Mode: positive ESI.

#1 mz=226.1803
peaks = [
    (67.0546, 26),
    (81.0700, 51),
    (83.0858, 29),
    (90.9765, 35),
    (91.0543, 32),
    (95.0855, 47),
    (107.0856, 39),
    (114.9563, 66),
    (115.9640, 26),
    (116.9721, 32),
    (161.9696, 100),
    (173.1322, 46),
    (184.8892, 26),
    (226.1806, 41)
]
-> The ion is C13H24NO2+. This scan alone may not settle the call. tR 8.8 min.
Assigned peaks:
67.0546 = C5H7+
81.0700 = C6H9+
83.0858 = C6H11+
91.0543 = C7H7+
95.0855 = C7H11+
107.0856 = C8H11+
173.1322 = C13H17+ (loss of 2 H2O + NH3)
226.1806 = precursor

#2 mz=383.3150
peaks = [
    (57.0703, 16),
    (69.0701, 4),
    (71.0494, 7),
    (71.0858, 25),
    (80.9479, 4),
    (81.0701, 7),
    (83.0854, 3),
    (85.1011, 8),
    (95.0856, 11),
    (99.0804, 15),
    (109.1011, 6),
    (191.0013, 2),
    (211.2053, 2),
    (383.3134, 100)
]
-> Ion C23H43O4+, likely [M+H-H2O]+ of C23H44O5; structure open. Likely class: Glycerolipids. tR 8.9 min.
Assigned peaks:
57.0703 = C4H9+
69.0701 = C5H9+
71.0494 = C4H7O+
71.0858 = C5H11+
81.0701 = C6H9+
83.0854 = C6H11+
85.1011 = C6H13+
95.0856 = C7H11+
99.0804 = C6H11O+
109.1011 = C8H13+
211.2053 = C14H27O+
383.3134 = precursor

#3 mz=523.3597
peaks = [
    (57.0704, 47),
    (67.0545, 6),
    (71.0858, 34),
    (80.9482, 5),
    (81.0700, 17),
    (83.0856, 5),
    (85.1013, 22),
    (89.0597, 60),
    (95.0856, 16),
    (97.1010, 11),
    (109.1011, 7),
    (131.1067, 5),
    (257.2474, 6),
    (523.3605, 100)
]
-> Fragments with one fitting formula: 131.1067 C7H15O2+, 109.1011 C8H13+, 97.1010 C7H13+, 95.0856 C7H11+, 89.0597 C4H9O2+, 85.1013 C6H13+, 83.0856 C6H11+, 81.0700 C6H9+, 71.0858 C5H11+, 67.0545 C5H7+, 57.0704 C4H9+. Tentative formulas, best first: C25H51N2O9+, score 0.19; C34H51O2S+, score 0.12. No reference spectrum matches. tR 8.9 min.

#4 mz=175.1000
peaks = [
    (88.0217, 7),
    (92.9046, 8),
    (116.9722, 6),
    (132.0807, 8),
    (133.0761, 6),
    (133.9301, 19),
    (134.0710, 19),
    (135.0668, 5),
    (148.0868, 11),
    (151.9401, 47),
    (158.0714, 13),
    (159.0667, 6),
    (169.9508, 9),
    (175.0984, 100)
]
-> Fragments with one fitting formula: 159.0667 C8H7N4+, 135.0668 C6H7N4+, 132.0807 C9H10N+. Formula: undetermined. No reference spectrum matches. tR 9.0 min.

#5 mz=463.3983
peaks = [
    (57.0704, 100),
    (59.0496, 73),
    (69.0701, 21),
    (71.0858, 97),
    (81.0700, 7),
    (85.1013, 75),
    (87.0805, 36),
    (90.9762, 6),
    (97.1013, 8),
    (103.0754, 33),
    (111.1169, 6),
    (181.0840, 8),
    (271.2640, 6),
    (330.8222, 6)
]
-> Tentative composition C26H55O6+. tR 9.0 min.
Ranked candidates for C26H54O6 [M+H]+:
CCCCCCCCCCCCCOCC(C)OCC(C)OCC(C)OCCOCCO: 0.40
not listed: 0.60
Assigned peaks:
57.0704 = C4H9+
59.0496 = C3H7O+
69.0701 = C5H9+
71.0858 = C5H11+
81.0700 = C6H9+
85.1013 = C6H13+
87.0805 = C5H11O+
97.1013 = C7H13+
103.0754 = C5H11O2+
111.1169 = C8H15+
271.2640 = C17H35O2+

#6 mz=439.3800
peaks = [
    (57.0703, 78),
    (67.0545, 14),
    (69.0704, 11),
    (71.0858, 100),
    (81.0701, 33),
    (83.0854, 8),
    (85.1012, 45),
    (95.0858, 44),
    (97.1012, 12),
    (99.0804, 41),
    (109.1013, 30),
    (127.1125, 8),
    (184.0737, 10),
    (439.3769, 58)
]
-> Ion C27H51O4+, likely [M+H-H2O]+ of C27H52O5; structure open. Likely class: Glycerolipids. tR 9.2 min.
Assigned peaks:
57.0703 = C4H9+
67.0545 = C5H7+
69.0704 = C5H9+
71.0858 = C5H11+
81.0701 = C6H9+
83.0854 = C6H11+
85.1012 = C6H13+
95.0858 = C7H11+
97.1012 = C7H13+
99.0804 = C6H11O+
109.1013 = C8H13+
127.1125 = C8H15O+
439.3769 = precursor

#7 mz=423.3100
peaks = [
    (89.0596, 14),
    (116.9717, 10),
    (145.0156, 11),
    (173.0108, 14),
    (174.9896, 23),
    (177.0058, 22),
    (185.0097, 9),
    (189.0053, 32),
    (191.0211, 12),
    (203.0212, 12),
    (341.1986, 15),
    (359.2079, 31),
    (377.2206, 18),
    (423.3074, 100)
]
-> Fragments with one fitting formula: 89.0596 C4H9O2+. Formula: undetermined. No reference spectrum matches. tR 9.2 min.

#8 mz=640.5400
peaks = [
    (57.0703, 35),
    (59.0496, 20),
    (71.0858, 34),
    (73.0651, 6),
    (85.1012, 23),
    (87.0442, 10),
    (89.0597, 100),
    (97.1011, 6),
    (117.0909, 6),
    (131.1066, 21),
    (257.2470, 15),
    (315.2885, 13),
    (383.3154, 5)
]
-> Fragments with one fitting formula: 131.1066 C7H15O2+, 117.0909 C6H13O2+, 97.1011 C7H13+, 89.0597 C4H9O2+, 87.0442 C4H7O2+, 85.1012 C6H13+, 73.0651 C4H9O+, 71.0858 C5H11+, 59.0496 C3H7O+, 57.0703 C4H9+. Formula: undetermined. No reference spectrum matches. tR 9.2 min.

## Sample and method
Source given for the study: food fermentation metagenome
MS platform: Q Exactive
Study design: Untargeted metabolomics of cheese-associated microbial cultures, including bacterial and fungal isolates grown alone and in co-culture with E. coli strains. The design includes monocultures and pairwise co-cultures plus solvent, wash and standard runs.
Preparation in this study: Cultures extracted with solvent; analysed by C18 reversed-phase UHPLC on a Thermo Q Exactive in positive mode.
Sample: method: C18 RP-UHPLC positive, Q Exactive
Data set: cheese cultures - Jan 2018
Accession: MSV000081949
